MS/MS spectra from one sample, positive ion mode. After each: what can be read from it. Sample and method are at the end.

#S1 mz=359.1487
TOP, > 50 %	359.150 [C20H23O6+ precursor]; 313.108; 341.138 [C20H21O5+ loss of H2O]; 313.145
HIGH, 20–50 %	327.123 [C19H19O5+ loss of CH4O]; 229.032; 253.086 [C16H13O3+ loss of C4H10O3]; 331.154 [C19H23O5+ loss of CO]; 181.050 [C9H9O4+ loss of C11H14O2]; 300.099 [C17H16O5+•]
MID, 5–20 %	283.098; 167.070 [C9H11O3+ loss of C11H12O3]; 240.078 [C15H12O3+•]; 269.081 [C16H13O4+ loss of C4H10O2]; 298.085; 223.075 [C15H11O2+ loss of C5H12O4]; 255.101; 121.029 [C7H5O2+]
Call: C20H23O6+; most likely C20H22O6 as [M+H]+. No structure assigned. Likely class: 2-arylbenzofuran flavonoids. Collision energy 27.5.
Possible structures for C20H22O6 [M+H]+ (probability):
COc1cc(-c2cc3cc(CCCO)cc(OC)c3o2)cc(OC)c1O (0.44)
other (0.56)

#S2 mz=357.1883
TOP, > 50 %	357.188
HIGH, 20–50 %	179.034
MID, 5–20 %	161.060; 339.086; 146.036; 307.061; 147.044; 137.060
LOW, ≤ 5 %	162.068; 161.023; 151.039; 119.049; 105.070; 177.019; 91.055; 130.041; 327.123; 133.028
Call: Fragments with one fitting formula: 137.060 C8H9O2+. Formula: undetermined. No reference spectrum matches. Collision energy 27.5.

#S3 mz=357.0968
TOP, > 50 %	147.044 [C9H7O2+]
HIGH, 20–50 %	119.049 [C8H7O+]
MID, 5–20 %	91.055 [C7H7+]
Call: C19H17O7+; most likely C19H16O7 as [M+H]+. No structure assigned. Likely class: Cinnamic acids and derivatives. Collision energy 27.5.

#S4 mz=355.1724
TOP, > 50 %	355.173 [C16H28NaO7+ precursor]
LOW, ≤ 5 %	203.053 [C6H12NaO6+ loss of C10H16O]; 137.060 [C8H9O2+]; 193.121 [C10H18NaO2+ loss of C6H10O5]; 201.055; 337.107; 305.082
Call: Ion formula probably C16H28NaO7+. Collision energy 27.5.
Possible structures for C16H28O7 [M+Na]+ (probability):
6Z-8-Hydroxygeraniol 8-O-glucoside, CC(=CCCC(C)=CCOC1OC(CO)C(O)C(O)C1O)CO (0.12)
CC(C)C1(OC2OC(CO)C(O)C(O)C2O)CC=C(CO)CC1 (0.05)
C=CC(C)(CCC=C(C)CO)OC1OC(CO)C(O)C(O)C1O (0.04)
other (0.79)

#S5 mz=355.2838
TOP, > 50 %	81.070 [C6H9+]; 95.086 [C7H11+]; 67.055 [C5H7+]
HIGH, 20–50 %	263.237 [C18H31O+ loss of C3H8O3]; 69.071 [C5H9+]; 245.226 [C18H29+ loss of C3H10O4]; 109.101 [C8H13+]; 55.055 [C4H7+]; 83.086 [C6H11+]; 79.055 [C6H7+]; 121.101 [C9H13+]; 93.070 [C7H9+]; 337.273 [C21H37O3+ loss of H2O]; 123.117 [C9H15+]; 107.086 [C8H11+]; 97.102 [C7H13+]
MID, 5–20 %	133.101 [C10H13+]; 119.086 [C9H11+]
Call: C21H39O4+; most likely C21H38O4 as [M+H]+. No structure assigned. Collision energy 27.5.

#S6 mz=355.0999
TOP, > 50 %	355.100 [C14H20NaO9+ precursor]
MID, 5–20 %	192.039 [C8H9NaO4+•]; 91.058; 193.047 [C8H10NaO4+ loss of C6H10O5]; 56.966; 153.018 [C7H5O4+]
LOW, ≤ 5 %	185.042 [C6H10NaO5+ loss of C8H10O4]; 211.028; 163.039 [C9H7O3+ loss of C5H13NaO6]; 116.986; 134.996; 193.017; 268.978; 324.081 [C13H17NaO8+•]; 98.976; 85.029 [C4H5O2+]; 151.039 [C8H7O3+]; 285.010
Call: C14H20NaO9+; most likely C14H20O9 as [M+Na]+. No structure assigned. Collision energy 27.5.

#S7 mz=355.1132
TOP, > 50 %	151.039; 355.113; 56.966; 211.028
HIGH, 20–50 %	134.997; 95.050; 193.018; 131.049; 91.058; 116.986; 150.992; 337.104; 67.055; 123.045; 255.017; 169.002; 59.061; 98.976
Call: Fragments with one fitting formula: 123.045 C7H7O2+. Formula: undetermined. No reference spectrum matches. Collision energy 27.5.

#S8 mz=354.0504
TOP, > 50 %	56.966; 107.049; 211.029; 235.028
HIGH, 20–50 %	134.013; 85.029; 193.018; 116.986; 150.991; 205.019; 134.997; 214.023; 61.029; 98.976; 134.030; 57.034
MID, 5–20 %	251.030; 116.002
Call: Fragments with one fitting formula: 107.049 C7H7O+. Formula: undetermined. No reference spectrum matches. Collision energy 27.5.

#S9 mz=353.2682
TOP, > 50 %	81.070 [C6H9+]; 67.055 [C5H7+]; 261.221 [C18H29O+ loss of C3H8O3]; 95.086 [C7H11+]; 93.070 [C7H9+]
HIGH, 20–50 %	79.055 [C6H7+]; 109.101 [C8H13+]; 107.086 [C8H11+]; 121.101 [C9H13+]; 353.268 [C21H37O4+ precursor]; 243.211 [C18H27+ loss of C3H10O4]; 135.117 [C10H15+]; 91.055 [C7H7+]; 123.117 [C9H15+]
MID, 5–20 %	131.085 [C10H11+]; 149.133 [C11H17+]; 105.070 [C8H9+]; 119.086 [C9H11+]
Call: Tentatively the lipid MG 18:3 (C21H36O4, [M+H]+). Collision energy 27.5.

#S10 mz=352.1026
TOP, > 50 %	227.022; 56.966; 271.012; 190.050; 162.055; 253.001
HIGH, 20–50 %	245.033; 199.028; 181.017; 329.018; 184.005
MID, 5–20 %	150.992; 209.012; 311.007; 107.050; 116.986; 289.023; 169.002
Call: Mass differences fit C6H10O5 to 190.050. Fragments with one fitting formula: 107.050 C7H7O+. Formula: undetermined. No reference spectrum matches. Collision energy 27.5.

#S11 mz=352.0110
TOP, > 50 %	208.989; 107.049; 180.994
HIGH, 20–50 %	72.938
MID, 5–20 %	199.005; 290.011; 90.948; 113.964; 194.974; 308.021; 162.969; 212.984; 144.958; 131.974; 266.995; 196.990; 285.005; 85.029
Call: Reads as iron adduct ion (FeC13H14NO7+). Collision energy 27.5.

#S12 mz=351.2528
TOP, > 50 %	93.070 [C7H9+]; 259.206 [C18H27O+ loss of C3H8O3]; 79.055 [C6H7+]; 351.253 [C21H35O4+ precursor]; 107.086 [C8H11+]; 81.071 [C6H9+]; 67.055 [C5H7+]; 105.070 [C8H9+]; 119.086 [C9H11+]
HIGH, 20–50 %	147.117 [C11H15+]; 91.055 [C7H7+]; 95.086 [C7H11+]; 121.101 [C9H13+]; 135.117 [C10H15+]; 133.101 [C10H13+]; 241.195 [C18H25+ loss of C3H10O4]; 161.133 [C12H17+ loss of C9H18O4]; 149.132 [C11H17+]
Call: C21H35O4+; most likely C21H34O4 as [M+H]+. No structure assigned. Collision energy 27.5.

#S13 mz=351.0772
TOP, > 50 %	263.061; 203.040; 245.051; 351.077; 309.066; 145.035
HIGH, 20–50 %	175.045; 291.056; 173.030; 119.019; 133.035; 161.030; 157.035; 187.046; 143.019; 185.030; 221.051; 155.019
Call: Mass differences fit C2H2O to 309.066, C2H4O2 to 291.056, C6H8O6 to 175.045. Formula: undetermined. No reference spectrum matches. Collision energy 27.5.

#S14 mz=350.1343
TOP, > 50 %	191.081 [C10H11N2O2+ loss of C6H9NO4]
HIGH, 20–50 %	307.129 [C15H19N2O5+ loss of HNCO]; 350.134 [C16H20N3O6+ precursor]; 147.092 [C9H11N2+]
MID, 5–20 %	145.076 [C9H9N2+]; 159.092 [C10H11N2+ loss of C6H9NO6]; 216.077 [C11H10N3O2+ loss of C5H10O4]; 263.139 [C14H19N2O3+ loss of C2HNO3]; 69.034 [C4H5O+]
LOW, ≤ 5 %	289.118; 185.107; 118.065
Call: C16H20N3O6+; most likely C16H19N3O6 as [M+H]+. No structure assigned. Collision energy 27.5.

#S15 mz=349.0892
TOP, > 50 %	349.089 [C15H18NaO8+ precursor]; 185.042 [C6H10NaO5+ loss of C9H8O3]
MID, 5–20 %	187.037 [C9H8NaO3+ loss of C6H10O5]; 81.070 [C6H9+]; 202.089; 84.045
LOW, ≤ 5 %	87.027; 122.027; 147.044 [C9H7O2+]; 220.099; 57.034; 79.055; 203.074
Call: [M+Na]+ of C15H18O8; a weak lead is Coumaroyl Hexoside, O=C(C=Cc1ccc(O)cc1)OC1OC(CO)C(O)C(O)C1O or something close to it. Collision energy 27.5.
Possible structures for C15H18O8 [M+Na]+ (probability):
Coumaroyl Hexoside, O=C(C=Cc1ccc(O)cc1)OC1OC(CO)C(O)C(O)C1O (0.10)
other (0.90)

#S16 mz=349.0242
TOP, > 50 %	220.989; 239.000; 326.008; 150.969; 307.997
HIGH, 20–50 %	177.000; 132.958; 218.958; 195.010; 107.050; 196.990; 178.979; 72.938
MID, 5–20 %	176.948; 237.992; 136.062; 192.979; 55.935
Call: Fragments with one fitting formula: 136.062 C5H6N5+, 107.050 C7H7O+. Formula: undetermined. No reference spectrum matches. Collision energy 27.5.

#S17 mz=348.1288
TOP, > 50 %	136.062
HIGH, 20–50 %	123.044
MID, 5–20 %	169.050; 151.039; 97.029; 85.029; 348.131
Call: C14H22NO9+; most likely C14H18O9 as [M+NH4]+. No structure assigned. Collision energy 27.5.

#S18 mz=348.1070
TOP, > 50 %	123.044 [C7H7O2+]; 139.039 [C7H7O3+]; 154.050 [C7H8NO3+ loss of C10H10O4]
HIGH, 20–50 %	186.058; 166.050 [C8H8NO3+ loss of C9H10O4]; 84.045 [C4H6NO+]; 208.060 [C10H10NO4+ loss of C7H8O3]; 180.065 [C9H10NO3+ loss of C8H8O4]; 348.105 [C17H18NO7+ precursor]; 163.039 [C9H7O3+ loss of C8H11NO4]; 144.081 [C10H10N+]; 85.029 [C4H5O2+]
MID, 5–20 %	196.060 [C9H10NO4+ loss of C8H8O3]; 172.076 [C11H10NO+ loss of C6H8O6]; 149.023 [C8H5O3+ loss of C9H13NO4]; 138.055 [C7H8NO2+]; 144.048; 118.065 [C8H8N+]
Call: C17H18NO7+; most likely C17H17NO7 as [M+H]+. No structure assigned. Collision energy 27.5.

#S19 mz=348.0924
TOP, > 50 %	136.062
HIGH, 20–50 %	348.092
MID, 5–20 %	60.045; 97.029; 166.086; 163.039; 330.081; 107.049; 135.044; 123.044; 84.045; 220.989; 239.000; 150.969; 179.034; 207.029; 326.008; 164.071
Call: Fragments with one fitting formula: 136.062 C5H6N5+, 123.044 C7H7O2+, 107.049 C7H7O+, 97.029 C5H5O2+. Formula: undetermined. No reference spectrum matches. Collision energy 27.5.

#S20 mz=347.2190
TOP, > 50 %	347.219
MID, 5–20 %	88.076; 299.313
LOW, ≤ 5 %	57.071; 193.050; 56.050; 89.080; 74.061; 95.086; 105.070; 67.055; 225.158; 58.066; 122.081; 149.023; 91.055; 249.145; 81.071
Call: Fragments with one fitting formula: 122.081 C4H12NO3+, 105.070 C8H9+, 95.086 C7H11+. Formula: undetermined. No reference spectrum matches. Collision energy 27.5.

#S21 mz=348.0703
TOP, > 50 %	136.062 [C5H6N5+ protonated adenine]
MID, 5–20 %	97.029 [C5H5O2+]
LOW, ≤ 5 %	348.066; 107.049; 186.047
Call: Likely adenosine 5'-monophosphate, Nc1ncnc2c1ncn2C1OC(COP(=O)(O)O)C(O)C1O (C10H14N5O7P, [M+H]+). Likely class: Purine nucleotides. Collision energy 27.5.
Possible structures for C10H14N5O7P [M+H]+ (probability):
adenosine 5'-monophosphate, Nc1ncnc2c1ncn2C1OC(COP(=O)(O)O)C(O)C1O (0.78)
2'-Adenylic acid, Nc1ncnc2c1ncn2C1OC(CO)C(O)C1OP(=O)(O)O (0.05)
3'-AMP, Nc1ncnc2c1ncn2C1OC(CO)C(OP(=O)(O)O)C1O (0.04)
7-(5-O-phosphono-ribofuranosyl)-7H-purin-2-amine, N=c1nc2ncn(C3OC(COP(=O)(O)O)C(O)C3O)c2c[nH]1 (0.03)
other (0.10)

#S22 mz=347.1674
TOP, > 50 %	347.167 [C14H28NaO8+ precursor]
LOW, ≤ 5 %	137.023 [C7H5O3+]; 185.115 [C8H18NaO3+ loss of C6H10O5]; 69.897; 153.018 [C7H5O4+ loss of C7H23NaO4]
Call: Ion formula probably C14H28NaO8+. Collision energy 27.5.

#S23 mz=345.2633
TOP, > 50 %	81.071 [C6H9+]; 69.071 [C5H9+]; 95.086 [C7H11+]; 67.055 [C5H7+]; 55.055 [C4H7+]; 83.086 [C6H11+]; 327.253 [C19H35O4+ loss of H2O]
HIGH, 20–50 %	345.263 [C19H37O5+ precursor]; 109.102 [C8H13+]; 79.055 [C6H7+]; 93.070 [C7H9+]; 135.117 [C10H15+]; 121.101 [C9H13+]; 97.102 [C7H13+]; 57.034 [C3H5O+]; 107.086 [C8H11+]; 91.055 [C7H7+]; 235.205 [C16H27O+ loss of C3H10O4]
Call: Tentatively the lipid MG 16:1;O (C19H36O5, [M+H]+). Collision energy 27.5.

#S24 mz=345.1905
TOP, > 50 %	183.138 [C11H19O2+ loss of C6H10O5]
HIGH, 20–50 %	81.071 [C6H9+]
MID, 5–20 %	204.065; 99.081 [C6H11O+]; 137.060 [C8H9O2+]; 273.113; 73.029 [C3H5O2+]; 69.034 [C4H5O+]; 69.071 [C5H9+]; 299.091; 139.112 [C9H15O+]; 121.101 [C9H13+]; 85.029 [C4H5O2+]; 172.039; 125.096 [C8H13O+]; 149.060 [C9H9O2+ loss of C8H20O5]; 109.065 [C7H9O+]; 95.086 [C7H11+]
Call: C17H29O7+; most likely C17H28O7 as [M+H]+. No structure assigned. Collision energy 27.5.

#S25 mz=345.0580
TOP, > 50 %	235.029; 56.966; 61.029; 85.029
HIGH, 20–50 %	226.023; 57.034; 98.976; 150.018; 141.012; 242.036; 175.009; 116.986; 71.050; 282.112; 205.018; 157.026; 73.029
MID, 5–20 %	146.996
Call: Formula: undetermined. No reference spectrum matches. Collision energy 27.5.

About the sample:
Organism listed for the study: Cheniella glauca
Instrument: Q Exactive
Study: Reference metabolome of Cheniella glauca, several tissues, redundant spectra removed
